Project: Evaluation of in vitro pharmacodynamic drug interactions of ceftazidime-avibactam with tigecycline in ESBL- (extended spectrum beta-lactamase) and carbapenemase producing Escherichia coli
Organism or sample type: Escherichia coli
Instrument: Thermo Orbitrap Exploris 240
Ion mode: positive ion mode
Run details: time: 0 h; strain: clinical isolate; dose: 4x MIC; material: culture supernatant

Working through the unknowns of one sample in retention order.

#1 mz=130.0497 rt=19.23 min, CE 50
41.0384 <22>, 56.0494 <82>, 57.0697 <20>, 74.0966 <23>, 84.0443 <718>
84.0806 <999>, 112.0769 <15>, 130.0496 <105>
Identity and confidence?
Composition C5H8NO3+; not identified further. The spectrum may be mixed.

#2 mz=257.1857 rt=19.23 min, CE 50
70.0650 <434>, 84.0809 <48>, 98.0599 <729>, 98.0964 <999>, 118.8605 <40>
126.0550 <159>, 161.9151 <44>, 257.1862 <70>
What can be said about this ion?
Ion formula probably C13H25N2O3+. Confidence 0.83. The spectrum may be mixed.
Peaks:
  70.0650 C4H8N+ (loss of C9H17NO3)
  84.0809 C5H10N+ (loss of C8H15NO3)
  98.0599 C5H8NO+ (loss of C8H17NO2)
  98.0964 C6H12N+ (loss of C7H13NO3)
  126.0550 C6H8NO2+ (loss of C7H17NO)
  257.1862 C13H25N2O3+ precursor

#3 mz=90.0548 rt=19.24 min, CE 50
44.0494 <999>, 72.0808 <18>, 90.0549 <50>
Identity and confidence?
Tentatively Alanine, CC(N)C(=O)O (C3H7NO2, [M+H]+). Likely class: Carboxylic acids and derivatives. Confidence 0.51.
Chance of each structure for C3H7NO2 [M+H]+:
  Alanine, CC(N)C(=O)O: 0.51
  Sarcosine, CNCC(=O)O: 0.13
  something else: 0.36
Peaks:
  44.0494 C2H6N+ (loss of CH2O2)
  90.0549 C3H8NO2+ precursor

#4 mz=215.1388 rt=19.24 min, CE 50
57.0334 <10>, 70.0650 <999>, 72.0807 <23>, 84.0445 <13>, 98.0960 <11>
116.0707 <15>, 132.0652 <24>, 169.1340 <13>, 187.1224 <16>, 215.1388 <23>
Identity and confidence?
[M+H]+ of C10H18N2O3; probably H-Pro-Val-OH, CC(C)C(NC(=O)C1CCCN1)C(=O)O or a near isomer. Likely class: Carboxylic acids and derivatives. Confidence 0.78.
Chance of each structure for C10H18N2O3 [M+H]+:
  H-Pro-Val-OH, CC(C)C(NC(=O)C1CCCN1)C(=O)O: 0.78
  something else: 0.22
Peaks:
  70.0650 C4H8N+ (loss of C6H11NO3)
  215.1388 C10H19N2O3+ precursor

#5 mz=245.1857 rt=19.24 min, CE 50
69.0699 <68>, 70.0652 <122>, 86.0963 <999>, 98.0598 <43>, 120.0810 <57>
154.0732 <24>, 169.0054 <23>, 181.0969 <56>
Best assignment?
[M+H]+ of C12H24N2O3; a weak lead is H-Leu-Ile-OH, CCC(C)C(NC(=O)C(N)CC(C)C)C(=O)O or something close to it. Likely class: Carboxylic acids and derivatives. Confidence 0.57.
Peaks:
  69.0699 C5H9+ (loss of C7H16N2O3)
  70.0652 C4H8N+ (loss of C8H17NO3)
  86.0963 C5H12N+ (loss of C7H13NO3)
  98.0598 C5H8NO+ (loss of C7H17NO2)
  120.0810 C8H10N+ (loss of C4H15NO3)

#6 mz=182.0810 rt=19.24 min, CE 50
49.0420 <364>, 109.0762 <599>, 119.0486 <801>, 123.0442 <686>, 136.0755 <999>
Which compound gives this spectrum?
[M+H]+ of C9H11NO3; a weak lead is Tyrosine, NC(Cc1ccc(O)cc1)C(=O)O or something close to it. Confidence 0.53.
Chance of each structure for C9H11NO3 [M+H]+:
  o-Tyrosine, NC(Cc1ccccc1O)C(=O)O: 0.30
  Tyrosine, NC(Cc1ccc(O)cc1)C(=O)O: 0.17
  3-Hydroxyphenylalanine, NC(Cc1cccc(O)c1)C(=O)O: 0.03
  something else: 0.50
Peaks:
  119.0486 C8H7O+ (loss of CH5NO2)
  123.0442 C7H7O2+ (loss of C2H5NO)
  136.0755 C8H10NO+ (loss of CH2O2)

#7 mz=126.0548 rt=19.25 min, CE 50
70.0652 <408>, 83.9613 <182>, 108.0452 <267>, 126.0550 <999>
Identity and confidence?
Composition C6H8NO2+; not identified further. A better scan would help confirm this. Confidence 0.95.
Chance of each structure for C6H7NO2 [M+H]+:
  4-prop-2-enyl-4H-1,3-oxazol-5-one, C=CCC1N=COC1=O: 0.09
  6-hydroxy-4-methyl-1H-pyridin-2-one, Cc1cc(O)nc(O)c1: 0.03
  something else: 0.88
Peaks:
  70.0652 C4H8N+ (loss of C2O2)
  108.0452 C6H6NO+ (loss of H2O)
  126.0550 C6H8NO2+ precursor

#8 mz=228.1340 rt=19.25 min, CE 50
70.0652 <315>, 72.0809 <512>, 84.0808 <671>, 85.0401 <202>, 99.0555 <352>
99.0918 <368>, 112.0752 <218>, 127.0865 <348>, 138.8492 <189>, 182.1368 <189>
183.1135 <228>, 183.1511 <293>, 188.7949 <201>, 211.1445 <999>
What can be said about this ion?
Composition C10H18N3O3+; not identified further. This ion alone may not settle the call. Confidence 0.97. The spectrum may be mixed.
Peaks:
  70.0652 C4H8N+ (loss of C6H10N2O3)
  72.0809 C4H10N+ (loss of C6H8N2O3)
  84.0808 C5H10N+ (loss of C5H8N2O3)
  85.0401 C3H5N2O+ (loss of C7H13NO2)
  99.0555 C4H7N2O+ (loss of C6H11NO2)
  99.0918 C5H11N2+ (loss of C5H7NO3)
  112.0752 C6H10NO+ (loss of C4H8N2O2)
  127.0865 C6H11N2O+ (loss of C4H7NO2)
  183.1135 C9H15N2O2+ (loss of CH3NO)

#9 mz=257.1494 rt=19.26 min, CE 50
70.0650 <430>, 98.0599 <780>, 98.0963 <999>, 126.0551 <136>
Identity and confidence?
Ion C12H21N2O4+, likely [M+H]+ of C12H20N2O4; structure open. Likely class: Carboxylic acids and derivatives. Confidence 0.89.
Peaks:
  70.0650 C4H8N+ (loss of C8H13NO4)
  98.0599 C5H8NO+ (loss of C7H13NO3)
  98.0963 C6H12N+ (loss of C6H9NO4)
  126.0551 C6H8NO2+ (loss of C6H13NO2)

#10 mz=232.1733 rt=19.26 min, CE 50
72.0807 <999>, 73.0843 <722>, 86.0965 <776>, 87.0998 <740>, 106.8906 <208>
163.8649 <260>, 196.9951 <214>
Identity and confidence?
Composition C11H23N2O3+; not identified further. The selected precursor is its M+1 isotope peak.

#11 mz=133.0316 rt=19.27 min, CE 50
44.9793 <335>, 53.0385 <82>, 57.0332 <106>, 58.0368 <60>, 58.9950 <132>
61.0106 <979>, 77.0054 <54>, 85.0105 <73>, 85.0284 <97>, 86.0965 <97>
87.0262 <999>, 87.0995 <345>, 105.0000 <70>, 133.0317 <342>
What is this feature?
Ion C5H9O2S+, likely [M+H]+ of C5H8O2S; structure open. Confidence 0.73.
Chance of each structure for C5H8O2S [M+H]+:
  3-methylsulfanyloxolan-2-one, CSC1CCOC1=O: 0.19
  something else: 0.81
Peaks:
  44.9793 CHS+ (loss of C4H8O2)
  53.0385 C4H5+ (loss of CH4O2S)
  57.0332 C3H5O+ (loss of C2H4OS)
  58.9950 C2H3S+ (loss of C3H6O2)
  61.0106 C2H5S+ (loss of C3H4O2)
  77.0054 C2H5OS+ (loss of C3H4O)
  85.0105 C4H5S+ (loss of CH4O2)
  85.0284 C4H5O2+ (loss of CH4S)
  87.0262 C4H7S+ (loss of CH2O2)
  105.0000 C3H5O2S+ (loss of C2H4)
  133.0317 C5H9O2S+ precursor

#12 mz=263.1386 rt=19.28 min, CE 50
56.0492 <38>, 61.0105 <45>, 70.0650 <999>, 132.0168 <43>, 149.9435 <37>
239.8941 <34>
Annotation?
Ion C14H19N2O3+, likely [M+H]+ of C14H18N2O3; structure open. A better scan would help confirm this. Confidence 0.91.
Chance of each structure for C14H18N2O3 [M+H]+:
  Prolylyphenylalanine, O=C(O)C(Cc1ccccc1)NC(=O)C1CCCN1: 0.29
  something else: 0.71
Peaks:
  70.0650 C4H8N+ (loss of C10H11NO3)

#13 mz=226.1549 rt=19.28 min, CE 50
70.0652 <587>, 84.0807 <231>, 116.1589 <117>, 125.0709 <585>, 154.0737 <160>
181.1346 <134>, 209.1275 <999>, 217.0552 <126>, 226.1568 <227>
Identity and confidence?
Ion C11H20N3O2+, likely [M+H]+ of C11H19N3O2; structure open. Likely class: Carboxylic acids and derivatives. Confidence 0.82.
Chance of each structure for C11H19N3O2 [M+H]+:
  NCCCCC1NC(=O)C2CCCN2C1=O: 0.30
  something else: 0.70
Peaks:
  70.0652 C4H8N+ (loss of C7H12N2O2)
  84.0807 C5H10N+ (loss of C6H10N2O2)
  125.0709 C6H9N2O+ (loss of C5H11NO)
  154.0737 C7H10N2O2+•
  209.1275 C11H17N2O2+ (loss of NH3)
  226.1568 C11H20N3O2+ precursor

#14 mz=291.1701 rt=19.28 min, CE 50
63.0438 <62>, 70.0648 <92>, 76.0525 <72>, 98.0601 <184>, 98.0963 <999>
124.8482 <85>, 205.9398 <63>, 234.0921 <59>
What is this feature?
[M+H]+ of C16H22N2O3; a weak lead is ethyl piperidinoacetylaminobenzoate, CCOC(=O)c1ccc(NC(=O)CN2CCCCC2)cc1 or something close to it. Likely class: Benzene and substituted derivatives. Confidence 0.52.
Chance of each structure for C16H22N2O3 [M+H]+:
  ethyl piperidinoacetylaminobenzoate, CCOC(=O)c1ccc(NC(=O)CN2CCCCC2)cc1: 0.41
  CN1CCCCC1C(=O)NC(Cc1ccccc1)C(=O)O: 0.05
  something else: 0.54
Peaks:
  63.0438 C2H7O2+
  70.0648 C4H8N+
  98.0601 C5H8NO+ (loss of C11H15NO2)
  98.0963 C6H12N+ (loss of C10H11NO3)

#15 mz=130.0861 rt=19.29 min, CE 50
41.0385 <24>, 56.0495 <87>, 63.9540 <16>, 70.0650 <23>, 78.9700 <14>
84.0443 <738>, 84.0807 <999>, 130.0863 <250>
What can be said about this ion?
Tentatively Pipecolic acid, O=C(O)C1CCCCN1 (C6H11NO2, [M+H]+). Likely class: Carboxylic acids and derivatives. Confidence 0.70. The spectrum may be mixed.
Chance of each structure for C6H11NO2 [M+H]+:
  Pipecolic acid, O=C(O)C1CCCCN1: 0.70
  something else: 0.30
Peaks:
  56.0495 C3H6N+ (loss of C3H6O2)
  84.0443 C4H6NO+ (loss of C2H6O)
  84.0807 C5H10N+ (loss of CH2O2)
  130.0863 C6H12NO2+ precursor

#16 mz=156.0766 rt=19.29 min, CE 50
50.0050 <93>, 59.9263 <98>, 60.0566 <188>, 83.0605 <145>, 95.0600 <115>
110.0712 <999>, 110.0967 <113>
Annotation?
Tentatively histidine, NC(Cc1c[nH]cn1)C(=O)O (C6H9N3O2, [M+H]+). Likely class: Carboxylic acids and derivatives. Confidence 0.60.
Chance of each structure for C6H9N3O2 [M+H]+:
  histidine, NC(Cc1c[nH]cn1)C(=O)O: 0.60
  something else: 0.40
Peaks:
  83.0605 C4H7N2+ (loss of C2H3NO2)
  95.0600 C5H7N2+ (loss of CH3NO2)
  110.0712 C5H8N3+ (loss of CH2O2)

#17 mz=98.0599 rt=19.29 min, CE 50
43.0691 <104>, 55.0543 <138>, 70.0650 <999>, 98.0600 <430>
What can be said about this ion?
Composition C5H8NO+; not identified further. Confidence 1.00.
Chance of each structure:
  Proline, O=C(O)C1CCCN1 as [M+H-H2O]+: 0.30
  1-azabicyclo[2.1.1]hexan-3-one, O=C1CN2CC1C2 as [M+H]+: 0.03
  something else: 0.67
Peaks:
  55.0543 C4H7+ (loss of HNCO)
  70.0650 C4H8N+ (loss of CO)
  98.0600 C5H8NO+ precursor

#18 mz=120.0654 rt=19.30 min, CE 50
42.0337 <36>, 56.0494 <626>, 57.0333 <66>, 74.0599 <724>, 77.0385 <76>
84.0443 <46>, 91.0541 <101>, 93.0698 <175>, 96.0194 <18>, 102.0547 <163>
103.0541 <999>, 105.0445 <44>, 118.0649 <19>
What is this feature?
Composition C4H10NO3+; not identified further. Likely class: Carboxylic acids and derivatives. Confidence 1.00.
Peaks:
  56.0494 C3H6N+ (loss of CH2O2 + H2O)
  57.0333 C3H5O+ (loss of CH5NO2)
  74.0599 C3H8NO+ (loss of CH2O2)
  84.0443 C4H6NO+ (loss of 2 H2O)
  102.0547 C4H8NO2+ (loss of H2O)

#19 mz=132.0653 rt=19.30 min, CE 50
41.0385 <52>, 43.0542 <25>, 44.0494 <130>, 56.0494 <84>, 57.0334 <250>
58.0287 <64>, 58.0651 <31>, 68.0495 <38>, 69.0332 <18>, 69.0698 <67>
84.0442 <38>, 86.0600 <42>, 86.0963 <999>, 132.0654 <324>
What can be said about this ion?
Composition C5H10NO3+; not identified further. Some main peaks are unassigned, so the spectrum may be mixed. The spectrum may be mixed.

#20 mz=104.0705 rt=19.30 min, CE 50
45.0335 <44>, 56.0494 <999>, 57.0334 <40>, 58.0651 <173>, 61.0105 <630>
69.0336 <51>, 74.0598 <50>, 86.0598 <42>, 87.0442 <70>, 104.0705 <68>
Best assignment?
Ion C4H10NO2+, likely [M+H]+ of C4H9NO2; structure open. Confidence 0.86.
Chance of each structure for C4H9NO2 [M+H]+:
  (3-aminooxetan-3-yl)methanol, NC1(CO)COC1: 0.11
  something else: 0.89
Peaks:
  45.0335 C2H5O+ (loss of C2H5NO)
  56.0494 C3H6N+ (loss of CH4O2)
  58.0651 C3H8N+ (loss of CH2O2)
  69.0336 C4H5O+ (loss of H2O + NH3)
  74.0598 C3H8NO+ (loss of CH2O)
  86.0598 C4H8NO+ (loss of H2O)
  87.0442 C4H7O2+ (loss of NH3)
  104.0705 C4H10NO2+ precursor

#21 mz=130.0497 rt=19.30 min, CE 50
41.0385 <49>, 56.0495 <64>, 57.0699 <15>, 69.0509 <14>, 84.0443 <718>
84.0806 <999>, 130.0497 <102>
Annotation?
Composition C5H8NO3+; not identified further.

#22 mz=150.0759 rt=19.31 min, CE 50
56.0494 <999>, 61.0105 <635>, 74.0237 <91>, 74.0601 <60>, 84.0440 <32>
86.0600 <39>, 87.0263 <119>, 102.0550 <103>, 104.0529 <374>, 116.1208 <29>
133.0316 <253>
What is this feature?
Ion C5H12NO4+, likely [M+H]+ of C5H11NO4; structure open. Some main peaks are unassigned, so the spectrum may be mixed. The spectrum may be mixed.

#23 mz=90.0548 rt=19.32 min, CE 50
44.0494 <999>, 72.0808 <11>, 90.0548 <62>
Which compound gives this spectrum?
Tentatively Alanine, CC(N)C(=O)O (C3H7NO2, [M+H]+). Likely class: Carboxylic acids and derivatives. Confidence 0.51.
Chance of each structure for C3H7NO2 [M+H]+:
  Alanine, CC(N)C(=O)O: 0.51
  Sarcosine, CNCC(=O)O: 0.13
  something else: 0.36
Peaks:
  44.0494 C2H6N+ (loss of CH2O2)
  90.0548 C3H8NO2+ precursor

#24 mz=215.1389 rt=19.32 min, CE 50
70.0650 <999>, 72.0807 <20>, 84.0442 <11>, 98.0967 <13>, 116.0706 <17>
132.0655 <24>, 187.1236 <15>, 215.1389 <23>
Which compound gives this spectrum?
[M+H]+ of C10H18N2O3; probably H-Pro-Val-OH, CC(C)C(NC(=O)C1CCCN1)C(=O)O or a near isomer. Likely class: Carboxylic acids and derivatives. Confidence 0.78.
Chance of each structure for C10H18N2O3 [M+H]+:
  H-Pro-Val-OH, CC(C)C(NC(=O)C1CCCN1)C(=O)O: 0.78
  something else: 0.22
Peaks:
  70.0650 C4H8N+ (loss of C6H11NO3)
  215.1389 C10H19N2O3+ precursor

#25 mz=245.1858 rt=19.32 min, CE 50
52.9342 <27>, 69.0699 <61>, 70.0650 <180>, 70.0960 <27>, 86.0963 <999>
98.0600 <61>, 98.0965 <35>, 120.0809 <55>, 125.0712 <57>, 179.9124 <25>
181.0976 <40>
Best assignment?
[M+H]+ of C12H24N2O3; a weak lead is H-Leu-Ile-OH, CCC(C)C(NC(=O)C(N)CC(C)C)C(=O)O or something close to it. Likely class: Carboxylic acids and derivatives. Confidence 0.57.
Peaks:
  69.0699 C5H9+ (loss of C7H16N2O3)
  70.0650 C4H8N+ (loss of C8H17NO3)
  86.0963 C5H12N+ (loss of C7H13NO3)
  98.0600 C5H8NO+ (loss of C7H17NO2)
  120.0809 C8H10N+ (loss of C4H15NO3)
  125.0712 C6H9N2O+ (loss of C6H16O2)

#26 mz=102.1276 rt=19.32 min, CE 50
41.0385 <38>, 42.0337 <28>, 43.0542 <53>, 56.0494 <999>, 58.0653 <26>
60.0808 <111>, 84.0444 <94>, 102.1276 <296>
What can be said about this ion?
Ion C6H16N+, likely [M+H]+ of C6H15N; structure open. The spectrum may be mixed.

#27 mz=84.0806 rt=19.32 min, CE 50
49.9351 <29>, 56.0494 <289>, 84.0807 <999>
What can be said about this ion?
Composition C5H10N+; not identified further. A better scan would help confirm this. Confidence 0.98.
Chance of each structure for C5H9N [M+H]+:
  Pentanenitrile, CCCCC#N: 0.21
  1,2,3,6-Tetrahydropyridine, C1=CCNCC1: 0.03
  something else: 0.76
Peaks:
  56.0494 C3H6N+ (loss of C2H4)
  84.0807 C5H10N+ precursor

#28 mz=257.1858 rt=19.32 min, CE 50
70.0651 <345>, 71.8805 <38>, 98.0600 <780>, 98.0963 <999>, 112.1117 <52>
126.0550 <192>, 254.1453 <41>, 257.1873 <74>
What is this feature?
Ion formula probably C13H25N2O3+. Confidence 0.83. The spectrum may be mixed.
Peaks:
  70.0651 C4H8N+ (loss of C9H17NO3)
  98.0600 C5H8NO+ (loss of C8H17NO2)
  98.0963 C6H12N+ (loss of C7H13NO3)
  112.1117 C7H14N+ (loss of C6H11NO3)
  126.0550 C6H8NO2+ (loss of C7H17NO)
  257.1873 C13H25N2O3+ precursor

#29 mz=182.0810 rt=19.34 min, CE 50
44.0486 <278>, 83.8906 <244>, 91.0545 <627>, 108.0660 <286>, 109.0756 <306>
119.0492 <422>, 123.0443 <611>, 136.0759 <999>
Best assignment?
[M+H]+ of C9H11NO3, probably Tyrosine, NC(Cc1ccc(O)cc1)C(=O)O. Likely class: Carboxylic acids and derivatives. Confidence 0.90.
Chance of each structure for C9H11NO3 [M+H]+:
  Tyrosine, NC(Cc1ccc(O)cc1)C(=O)O: 0.90
  something else: 0.10
Peaks:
  44.0486 C2H6N+ (loss of C7H6O3)
  91.0545 C7H7+ benzyl/tropylium
  119.0492 C8H7O+ (loss of CH5NO2)
  123.0443 C7H7O2+ (loss of C2H5NO)
  136.0759 C8H10NO+ tyrosine immonium
